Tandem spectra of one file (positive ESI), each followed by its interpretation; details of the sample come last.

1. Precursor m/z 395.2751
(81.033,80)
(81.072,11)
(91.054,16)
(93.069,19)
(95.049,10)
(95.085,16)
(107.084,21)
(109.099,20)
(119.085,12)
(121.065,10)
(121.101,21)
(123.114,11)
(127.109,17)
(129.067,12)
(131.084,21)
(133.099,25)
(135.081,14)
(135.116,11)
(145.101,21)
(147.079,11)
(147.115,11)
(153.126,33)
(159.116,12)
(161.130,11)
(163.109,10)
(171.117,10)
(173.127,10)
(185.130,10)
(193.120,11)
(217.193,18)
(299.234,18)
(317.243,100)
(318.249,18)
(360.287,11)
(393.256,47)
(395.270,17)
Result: Ion C23H39O5+, likely [M+H]+ of C23H38O5; structure open. Confidence 0.71. RT 444 s.
Fragment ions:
81.033 C5H5O+
81.072 C6H9+
91.054 C7H7+
93.069 C7H9+
95.049 C6H7O+
95.085 C7H11+
107.084 C8H11+
119.085 C9H11+
121.065 C8H9O+
121.101 C9H13+
131.084 C10H11+
133.099 C10H13+
135.081 C9H11O+
135.116 C10H15+
145.101 C11H13+
147.079 C10H11O+
147.115 C11H15+
153.126 C10H17O+
159.116 C12H15+
171.117 C13H15+
193.120 C12H17O2+
217.193 C16H25+ (loss of C7H14O5)
299.234 C21H31O+ (loss of C2H8O4)

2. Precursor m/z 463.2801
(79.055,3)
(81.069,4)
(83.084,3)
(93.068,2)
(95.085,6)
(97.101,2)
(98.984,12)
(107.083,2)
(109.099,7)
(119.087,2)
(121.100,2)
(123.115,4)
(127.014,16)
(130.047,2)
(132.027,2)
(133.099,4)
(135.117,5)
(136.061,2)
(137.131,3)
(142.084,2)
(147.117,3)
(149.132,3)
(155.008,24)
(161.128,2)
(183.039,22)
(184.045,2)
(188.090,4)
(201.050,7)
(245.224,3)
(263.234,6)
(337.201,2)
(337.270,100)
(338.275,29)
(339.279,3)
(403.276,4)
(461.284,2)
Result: [M+H]+ of C23H43O7P; a weak lead is CCCCCC=CCC=CCCCCCCCC(=O)OCC(O)COP(=O)(O)OCC or something close to it. Confidence 0.52. RT 449 s.
Fragment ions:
81.069 C6H9+
95.085 C7H11+
98.984 H4O4P+
127.014 C2H8O4P+
135.117 C10H15+
201.050 C5H14O6P+
263.234 C18H31O+
337.270 C21H37O3+ (loss of C2H7O4P)
Structure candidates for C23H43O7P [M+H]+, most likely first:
CCCCCC=CCC=CCCCCCCCC(=O)OCC(O)COP(=O)(O)OCC, p=0.41
CCCCCC=CCC=CCCCCCCCC(=O)OC(CO)COP(=O)(O)OCC (in silico), p=0.05
other, p=0.54

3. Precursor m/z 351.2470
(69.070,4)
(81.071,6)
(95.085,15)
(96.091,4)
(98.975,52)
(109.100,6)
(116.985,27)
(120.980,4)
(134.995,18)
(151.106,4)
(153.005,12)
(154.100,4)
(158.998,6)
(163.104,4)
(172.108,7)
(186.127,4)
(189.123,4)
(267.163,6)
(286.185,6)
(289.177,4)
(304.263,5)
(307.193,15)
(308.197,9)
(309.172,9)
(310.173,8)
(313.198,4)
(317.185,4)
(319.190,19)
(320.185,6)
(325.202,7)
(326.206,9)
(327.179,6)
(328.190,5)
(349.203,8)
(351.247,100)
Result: Ion formula probably C19H36NaO4+. A better scan would help confirm this. Some main peaks are unassigned, so the spectrum may be mixed. RT 450 s.

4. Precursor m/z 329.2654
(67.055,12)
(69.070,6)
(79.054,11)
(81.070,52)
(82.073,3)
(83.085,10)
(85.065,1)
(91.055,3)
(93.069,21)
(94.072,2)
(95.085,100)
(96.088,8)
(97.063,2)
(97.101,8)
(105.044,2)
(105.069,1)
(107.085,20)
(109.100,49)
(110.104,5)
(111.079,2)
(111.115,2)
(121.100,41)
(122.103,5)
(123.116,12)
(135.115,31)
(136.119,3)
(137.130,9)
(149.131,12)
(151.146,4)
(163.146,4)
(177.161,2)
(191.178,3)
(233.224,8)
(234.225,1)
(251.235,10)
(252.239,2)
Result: [M+H]+ of C19H36O4; a weak lead is Avocadene 1-acetate, C=CCCCCCCCCCCCC(O)CC(O)COC(C)=O or something close to it. Confidence 0.67. RT 450 s.
Fragment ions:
67.055 C5H7+
69.070 C5H9+
79.054 C6H7+
81.070 C6H9+
83.085 C6H11+
93.069 C7H9+
95.085 C7H11+
97.101 C7H13+
107.085 C8H11+
109.100 C8H13+
121.100 C9H13+
123.116 C9H15+
135.115 C10H15+ (loss of C9H22O4)
137.130 C10H17+ (loss of C9H20O4)
149.131 C11H17+ (loss of C8H20O4)
233.224 C17H29+ (loss of C2H8O4)
251.235 C17H31O+ (loss of C2H6O3)
Structure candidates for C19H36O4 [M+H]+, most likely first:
Avocadene 1-acetate, C=CCCCCCCCCCCCC(O)CC(O)COC(C)=O, p=0.67
[(3R,5R)-1,3-dihydroxyheptadec-16-en-5-yl] acetate, C=CCCCCCCCCCCC(CC(O)CCO)OC(C)=O, p=0.07
3,5-dihydroxyheptadec-16-enyl acetate, C=CCCCCCCCCCCC(O)CC(O)CCOC(C)=O, p=0.05
1,5-dihydroxyheptadec-16-en-3-yl acetate, C=CCCCCCCCCCCC(O)CC(CCO)OC(C)=O, p=0.04
other, p=0.17

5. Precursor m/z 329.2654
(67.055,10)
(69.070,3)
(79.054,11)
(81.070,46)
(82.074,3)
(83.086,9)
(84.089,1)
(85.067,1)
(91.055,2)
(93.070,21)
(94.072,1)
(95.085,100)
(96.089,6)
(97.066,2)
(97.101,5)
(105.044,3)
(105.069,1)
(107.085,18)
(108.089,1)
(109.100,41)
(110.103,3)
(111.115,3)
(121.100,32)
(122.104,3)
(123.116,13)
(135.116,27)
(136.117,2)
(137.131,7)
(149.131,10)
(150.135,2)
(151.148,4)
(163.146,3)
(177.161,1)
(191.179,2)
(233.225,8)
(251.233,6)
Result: [M+H]+ of C19H36O4; a weak lead is Avocadene 1-acetate, C=CCCCCCCCCCCCC(O)CC(O)COC(C)=O or something close to it. Class: Fatty Acyls. Confidence 0.66. RT 452 s.
Fragment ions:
67.055 C5H7+
79.054 C6H7+
81.070 C6H9+
83.086 C6H11+
93.070 C7H9+
95.085 C7H11+
97.101 C7H13+
107.085 C8H11+
109.100 C8H13+
121.100 C9H13+
123.116 C9H15+
135.116 C10H15+ (loss of C9H22O4)
137.131 C10H17+ (loss of C9H20O4)
149.131 C11H17+ (loss of C8H20O4)
233.225 C17H29+ (loss of C2H8O4)
Structure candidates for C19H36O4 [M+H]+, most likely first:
Avocadene 1-acetate, C=CCCCCCCCCCCCC(O)CC(O)COC(C)=O, p=0.66
[(3R,5R)-1,3-dihydroxyheptadec-16-en-5-yl] acetate, C=CCCCCCCCCCCC(CC(O)CCO)OC(C)=O, p=0.07
3,5-dihydroxyheptadec-16-enyl acetate, C=CCCCCCCCCCCC(O)CC(O)CCOC(C)=O, p=0.05
1,5-dihydroxyheptadec-16-en-3-yl acetate, C=CCCCCCCCCCCC(O)CC(CCO)OC(C)=O, p=0.04
other, p=0.18

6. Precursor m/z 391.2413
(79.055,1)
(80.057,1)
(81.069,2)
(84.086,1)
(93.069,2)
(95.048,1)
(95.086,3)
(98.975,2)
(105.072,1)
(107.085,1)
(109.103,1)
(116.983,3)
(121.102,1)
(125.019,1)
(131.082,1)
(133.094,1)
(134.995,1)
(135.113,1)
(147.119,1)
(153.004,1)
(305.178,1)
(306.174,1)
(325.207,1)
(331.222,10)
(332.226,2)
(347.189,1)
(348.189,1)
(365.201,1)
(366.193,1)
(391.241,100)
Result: Composition C21H36NaO5+; not identified further. A better scan would help confirm this. Confidence 0.92. RT 455 s.
Fragment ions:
79.055 C6H7+
95.086 C7H11+
109.103 C8H13+
116.983 C3HO5+
121.102 C9H13+
147.119 C11H15+
331.222 C19H32NaO3+ (loss of C2H4O2)
391.241 C21H36NaO5+ precursor

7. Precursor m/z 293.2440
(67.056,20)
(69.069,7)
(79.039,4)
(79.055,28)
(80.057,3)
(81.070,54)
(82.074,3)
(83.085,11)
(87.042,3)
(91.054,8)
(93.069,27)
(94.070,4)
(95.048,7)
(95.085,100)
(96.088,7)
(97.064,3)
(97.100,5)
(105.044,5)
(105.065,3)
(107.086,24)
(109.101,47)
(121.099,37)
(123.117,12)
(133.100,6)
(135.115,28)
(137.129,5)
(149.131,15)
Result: A weak lead: FA 18:3 methyl ester, C19H32O2, [M+H]+. Confidence 0.56. RT 464 s.
Fragment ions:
69.069 C5H9+
79.055 C6H7+
81.070 C6H9+
83.085 C6H11+
91.054 C7H7+
93.069 C7H9+
95.048 C6H7O+ (loss of C13H26O)
95.085 C7H11+ (loss of C12H22O2)
97.100 C7H13+ (loss of C12H20O2)
107.086 C8H11+ (loss of C11H22O2)
109.101 C8H13+ (loss of C11H20O2)
121.099 C9H13+ (loss of C10H20O2)
123.117 C9H15+ (loss of C10H18O2)
133.100 C10H13+ (loss of C9H20O2)
135.115 C10H15+ (loss of C9H18O2)
149.131 C11H17+ (loss of C8H16O2)

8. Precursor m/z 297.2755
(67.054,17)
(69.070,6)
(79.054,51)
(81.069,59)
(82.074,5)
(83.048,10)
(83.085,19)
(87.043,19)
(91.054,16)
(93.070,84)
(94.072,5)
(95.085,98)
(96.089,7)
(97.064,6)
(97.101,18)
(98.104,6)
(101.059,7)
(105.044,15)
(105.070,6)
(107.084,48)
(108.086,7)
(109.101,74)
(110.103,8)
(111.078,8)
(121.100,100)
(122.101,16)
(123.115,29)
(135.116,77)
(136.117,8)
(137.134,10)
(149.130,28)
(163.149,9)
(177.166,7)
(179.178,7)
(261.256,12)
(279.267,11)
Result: Composition C19H37O2+; not identified further. A better scan would help confirm this. Confidence 0.94. RT 466 s.
Fragment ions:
67.054 C5H7+
69.070 C5H9+
79.054 C6H7+
81.069 C6H9+
83.048 C5H7O+
83.085 C6H11+
87.043 C4H7O2+
91.054 C7H7+
93.070 C7H9+
95.085 C7H11+
97.064 C6H9O+
97.101 C7H13+
101.059 C5H9O2+ (loss of C14H28)
105.070 C8H9+ (loss of C11H28O2)
107.084 C8H11+ (loss of C11H26O2)
109.101 C8H13+ (loss of C11H24O2)
121.100 C9H13+ (loss of C10H24O2)
123.115 C9H15+ (loss of C10H22O2)
135.116 C10H15+ (loss of C9H22O2)
137.134 C10H17+ (loss of C9H20O2)
163.149 C12H19+ (loss of C7H18O2)
179.178 C13H23+ (loss of C6H14O2)
261.256 C19H33+ (loss of 2 H2O)
279.267 C19H35O+ (loss of H2O)

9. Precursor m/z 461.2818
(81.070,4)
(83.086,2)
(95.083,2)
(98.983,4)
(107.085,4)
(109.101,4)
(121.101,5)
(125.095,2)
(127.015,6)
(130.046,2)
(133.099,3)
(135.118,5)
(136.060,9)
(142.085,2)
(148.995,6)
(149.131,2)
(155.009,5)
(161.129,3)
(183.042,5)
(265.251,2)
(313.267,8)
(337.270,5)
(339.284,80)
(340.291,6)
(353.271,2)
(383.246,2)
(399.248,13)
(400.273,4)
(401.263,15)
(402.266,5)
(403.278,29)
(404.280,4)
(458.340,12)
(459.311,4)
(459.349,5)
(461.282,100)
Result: Ion formula probably C25H42NaO6+. A better scan would help confirm this. RT 471 s.

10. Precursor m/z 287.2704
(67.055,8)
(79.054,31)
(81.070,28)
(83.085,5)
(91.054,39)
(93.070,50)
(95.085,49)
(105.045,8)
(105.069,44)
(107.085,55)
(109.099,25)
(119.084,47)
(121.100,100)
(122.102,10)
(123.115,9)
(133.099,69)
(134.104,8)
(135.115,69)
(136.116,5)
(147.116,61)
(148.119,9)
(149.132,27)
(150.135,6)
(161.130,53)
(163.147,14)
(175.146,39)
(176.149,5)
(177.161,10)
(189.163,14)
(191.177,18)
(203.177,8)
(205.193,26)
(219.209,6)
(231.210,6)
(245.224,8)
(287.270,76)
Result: Ion formula probably C21H35+. This ion alone may not settle the call. Confidence 0.69. RT 475 s.
Fragment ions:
67.055 C5H7+
79.054 C6H7+
81.070 C6H9+
83.085 C6H11+
91.054 C7H7+ (loss of C14H28)
93.070 C7H9+ (loss of C14H26)
95.085 C7H11+ (loss of C14H24)
105.069 C8H9+ (loss of C13H26)
107.085 C8H11+ (loss of C13H24)
109.099 C8H13+ (loss of C13H22)
119.084 C9H11+ (loss of C12H24)
121.100 C9H13+ (loss of C12H22)
123.115 C9H15+ (loss of C12H20)
133.099 C10H13+ (loss of C11H22)
135.115 C10H15+ (loss of C11H20)
147.116 C11H15+ (loss of C10H20)
149.132 C11H17+ (loss of C10H18)
163.147 C12H19+ (loss of C9H16)
189.163 C14H21+ (loss of C7H14)
203.177 C15H23+ (loss of C6H12)
205.193 C15H25+ (loss of C6H10)
219.209 C16H27+ (loss of C5H8)
231.210 C17H27+ (loss of C4H8)
245.224 C18H29+ (loss of C3H6)
287.270 C21H35+ precursor

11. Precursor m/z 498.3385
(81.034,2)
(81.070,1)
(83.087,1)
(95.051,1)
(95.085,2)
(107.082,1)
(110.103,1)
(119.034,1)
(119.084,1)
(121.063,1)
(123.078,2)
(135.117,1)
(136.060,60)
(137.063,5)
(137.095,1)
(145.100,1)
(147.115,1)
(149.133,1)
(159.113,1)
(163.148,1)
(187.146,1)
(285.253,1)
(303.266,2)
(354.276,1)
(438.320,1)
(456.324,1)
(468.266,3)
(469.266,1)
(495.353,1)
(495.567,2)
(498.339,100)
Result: Ion formula probably C28H44N5O3+. Confidence 0.60. RT 481 s.
Fragment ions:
95.085 C7H11+
136.060 C5H6N5+
498.339 C28H44N5O3+ precursor

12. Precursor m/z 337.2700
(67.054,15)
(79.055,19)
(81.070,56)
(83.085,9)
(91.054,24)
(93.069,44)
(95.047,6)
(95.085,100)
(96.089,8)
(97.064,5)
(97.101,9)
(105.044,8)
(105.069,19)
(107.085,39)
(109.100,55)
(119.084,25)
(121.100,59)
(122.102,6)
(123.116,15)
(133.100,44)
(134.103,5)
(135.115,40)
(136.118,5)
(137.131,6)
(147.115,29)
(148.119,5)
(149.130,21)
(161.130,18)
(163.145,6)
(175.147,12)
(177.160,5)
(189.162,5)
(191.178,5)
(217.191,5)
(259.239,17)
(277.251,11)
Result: Ion C21H37O3+, likely [M+H-H2O]+ of C21H38O4; structure open. Confidence 0.85. RT 481 s.
Fragment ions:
67.054 C5H7+
79.055 C6H7+
81.070 C6H9+
83.085 C6H11+
91.054 C7H7+
93.069 C7H9+
95.047 C6H7O+
95.085 C7H11+
97.064 C6H9O+
97.101 C7H13+
105.069 C8H9+
107.085 C8H11+
109.100 C8H13+
119.084 C9H11+
121.100 C9H13+
123.116 C9H15+
133.100 C10H13+
137.131 C10H17+
175.147 C13H19+ (loss of C8H18O3)
189.162 C14H21+ (loss of C7H16O3)
191.178 C14H23+ (loss of C7H14O3)
259.239 C19H31+ (loss of C2H6O3)
277.251 C19H33O+ (loss of C2H4O2)

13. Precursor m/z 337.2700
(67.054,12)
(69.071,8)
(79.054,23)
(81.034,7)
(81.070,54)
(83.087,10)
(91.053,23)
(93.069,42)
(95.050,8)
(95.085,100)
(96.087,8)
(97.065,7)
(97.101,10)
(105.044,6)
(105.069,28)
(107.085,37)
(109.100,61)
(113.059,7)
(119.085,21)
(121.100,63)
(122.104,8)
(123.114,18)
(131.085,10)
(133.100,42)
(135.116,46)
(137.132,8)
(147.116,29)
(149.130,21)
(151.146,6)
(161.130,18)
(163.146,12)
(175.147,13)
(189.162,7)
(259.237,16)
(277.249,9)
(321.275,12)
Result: Ion C21H37O3+, likely [M+H-H2O]+ of C21H38O4; structure open. Confidence 0.86. RT 482 s.
Fragment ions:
67.054 C5H7+
69.071 C5H9+
79.054 C6H7+
81.034 C5H5O+
81.070 C6H9+
83.087 C6H11+
91.053 C7H7+
93.069 C7H9+
95.050 C6H7O+
95.085 C7H11+
97.065 C6H9O+
97.101 C7H13+
105.069 C8H9+
107.085 C8H11+
109.100 C8H13+
113.059 C6H9O2+
119.085 C9H11+
121.100 C9H13+
131.085 C10H11+
133.100 C10H13+
135.116 C10H15+
137.132 C10H17+
147.116 C11H15+ (loss of C10H22O3)
175.147 C13H19+ (loss of C8H18O3)
189.162 C14H21+ (loss of C7H16O3)

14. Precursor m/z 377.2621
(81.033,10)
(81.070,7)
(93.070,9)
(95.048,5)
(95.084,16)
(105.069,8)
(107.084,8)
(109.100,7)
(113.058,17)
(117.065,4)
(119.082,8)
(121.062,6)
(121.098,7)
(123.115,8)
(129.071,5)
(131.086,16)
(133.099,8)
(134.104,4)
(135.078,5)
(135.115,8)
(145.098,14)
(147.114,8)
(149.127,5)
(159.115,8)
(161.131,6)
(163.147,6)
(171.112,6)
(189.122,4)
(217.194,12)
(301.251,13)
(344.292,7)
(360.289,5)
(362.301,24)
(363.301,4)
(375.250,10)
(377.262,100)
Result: Ion formula probably C21H38NaO4+. This ion alone may not settle the call. Confidence 0.88. RT 483 s.
Fragment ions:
81.070 C6H9+
93.070 C7H9+
105.069 C8H9+
121.062 C6H10NaO+
129.071 C10H9+
131.086 C10H11+
135.078 C7H12NaO+
377.262 C21H38NaO4+ precursor

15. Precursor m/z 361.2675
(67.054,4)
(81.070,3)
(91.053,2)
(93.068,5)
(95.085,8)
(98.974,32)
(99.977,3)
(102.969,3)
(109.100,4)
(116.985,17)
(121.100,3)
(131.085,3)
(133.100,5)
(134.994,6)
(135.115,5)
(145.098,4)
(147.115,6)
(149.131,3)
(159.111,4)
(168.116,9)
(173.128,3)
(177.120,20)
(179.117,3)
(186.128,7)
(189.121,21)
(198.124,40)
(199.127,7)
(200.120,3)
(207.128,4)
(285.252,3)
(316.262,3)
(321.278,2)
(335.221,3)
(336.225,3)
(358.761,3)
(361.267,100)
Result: Composition C21H38NaO3+; not identified further. This ion alone may not settle the call. RT 485 s.

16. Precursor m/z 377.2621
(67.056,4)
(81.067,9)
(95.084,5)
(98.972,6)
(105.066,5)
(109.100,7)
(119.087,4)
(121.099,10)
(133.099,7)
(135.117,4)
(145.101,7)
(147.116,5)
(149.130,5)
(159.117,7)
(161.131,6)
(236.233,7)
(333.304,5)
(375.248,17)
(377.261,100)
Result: Ion formula probably C21H38NaO4+. This ion alone may not settle the call. Confidence 0.79. RT 487 s.
Fragment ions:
67.056 C5H7+
119.087 C9H11+
135.117 C10H15+
145.101 C11H13+
147.116 C11H15+
159.117 C12H15+

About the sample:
Source given for the study: food metagenome
Instrument: maXis
Preparation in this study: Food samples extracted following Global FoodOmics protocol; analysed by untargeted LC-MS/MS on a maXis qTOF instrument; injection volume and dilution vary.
Method: dilution 1x
Material: avocado
Title: GFOP - subsets - Qemistree
Repository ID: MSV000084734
